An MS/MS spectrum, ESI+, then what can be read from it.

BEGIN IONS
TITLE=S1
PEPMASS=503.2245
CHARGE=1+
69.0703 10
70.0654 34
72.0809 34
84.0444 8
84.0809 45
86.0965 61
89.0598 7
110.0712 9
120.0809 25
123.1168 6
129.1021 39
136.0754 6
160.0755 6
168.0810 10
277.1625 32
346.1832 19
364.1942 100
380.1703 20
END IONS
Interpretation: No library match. Tentative formulas, best first: C23H31N6O7+, score 0.09. Fragments with one fitting formula: 129.1021 C6H13N2O+, 123.1168 C9H15+, 120.0809 C8H10N+, 110.0712 C5H8N3+, 89.0598 C4H9O2+, 86.0965 C5H12N+, 84.0809 C5H10N+, 84.0444 C4H6NO+, 72.0809 C4H10N+, 70.0654 C4H8N+, 69.0703 C5H9+. Possible markers: 120.0809 (phenylalanine immonium), 86.0965 (leucine or isoleucine immonium), 84.0809 (lysine or pipecolate immonium). tR 4.0 min.

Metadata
Source: Homo sapiens
MS platform: Q Exactive
Material: stool
Method: C18 RP UHPLC positive, Q Exactive
Treatment: stored in buffer
Dataset: Neurogerm Core buffer-stored samples.
Repository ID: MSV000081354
